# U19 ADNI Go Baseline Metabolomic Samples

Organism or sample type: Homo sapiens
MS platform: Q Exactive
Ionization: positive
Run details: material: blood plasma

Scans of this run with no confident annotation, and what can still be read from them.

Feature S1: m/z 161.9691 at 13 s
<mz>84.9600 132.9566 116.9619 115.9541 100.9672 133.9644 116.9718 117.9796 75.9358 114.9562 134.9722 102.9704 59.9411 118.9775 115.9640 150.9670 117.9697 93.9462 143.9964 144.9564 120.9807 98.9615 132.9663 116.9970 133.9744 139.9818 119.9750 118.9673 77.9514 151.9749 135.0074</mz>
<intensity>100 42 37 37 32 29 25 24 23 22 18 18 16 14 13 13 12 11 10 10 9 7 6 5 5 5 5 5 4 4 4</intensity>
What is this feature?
Likely inorganic or metal-containing ion. Estimated probability 0.80.

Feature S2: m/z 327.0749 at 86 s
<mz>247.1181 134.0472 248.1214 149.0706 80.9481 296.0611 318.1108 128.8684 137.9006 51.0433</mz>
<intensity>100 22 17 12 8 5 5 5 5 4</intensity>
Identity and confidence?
Losses from the precursor: SO3 to 247.1181. Fragments: 247.1181 C12H15N4O2+, 149.0706 C8H9N2O+. Best ion formula, uncertain: C12H15N4O5S+. Estimated probability 0.68.

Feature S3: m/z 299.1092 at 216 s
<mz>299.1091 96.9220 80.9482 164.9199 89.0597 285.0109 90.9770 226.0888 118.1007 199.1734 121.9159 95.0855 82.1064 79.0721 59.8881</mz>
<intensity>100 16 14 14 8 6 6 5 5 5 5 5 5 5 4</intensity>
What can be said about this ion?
The ion is C12H20NaO7+. This ion alone may not settle the call.

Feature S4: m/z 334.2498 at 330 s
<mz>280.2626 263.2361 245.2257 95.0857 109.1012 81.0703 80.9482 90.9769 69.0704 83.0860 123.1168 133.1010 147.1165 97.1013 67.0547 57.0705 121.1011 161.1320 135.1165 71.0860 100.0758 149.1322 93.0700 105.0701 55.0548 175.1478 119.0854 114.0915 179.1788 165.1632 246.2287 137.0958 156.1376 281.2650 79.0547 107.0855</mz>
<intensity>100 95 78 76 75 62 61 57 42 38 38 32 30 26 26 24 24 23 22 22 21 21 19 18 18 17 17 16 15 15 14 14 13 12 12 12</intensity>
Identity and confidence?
Low-mass fragments fit 109.1012 C8H13+, 95.0857 C7H11+, 83.0860 C6H11+, 81.0703 C6H9+, 69.0704 C5H9+. No formula scored well. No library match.

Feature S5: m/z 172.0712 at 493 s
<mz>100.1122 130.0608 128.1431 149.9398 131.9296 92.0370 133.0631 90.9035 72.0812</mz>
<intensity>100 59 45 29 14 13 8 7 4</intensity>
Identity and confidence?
Losses from the precursor: C2H2O to 130.0608. Assigned ions: 130.0608 C4H8N3O2+, 72.0812 C4H10N+. Best ion formula, uncertain: C6H10N3O3+. Much of the strong signal is not assigned to this ion.

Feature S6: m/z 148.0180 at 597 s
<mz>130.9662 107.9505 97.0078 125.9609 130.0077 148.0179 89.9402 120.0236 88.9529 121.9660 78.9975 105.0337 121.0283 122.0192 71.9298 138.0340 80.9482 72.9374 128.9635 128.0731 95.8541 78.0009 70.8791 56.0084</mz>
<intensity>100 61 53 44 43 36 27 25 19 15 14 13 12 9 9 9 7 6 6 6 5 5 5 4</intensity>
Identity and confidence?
Reads as iron adduct ion (FeC4H12O2+). Estimated probability 0.97.
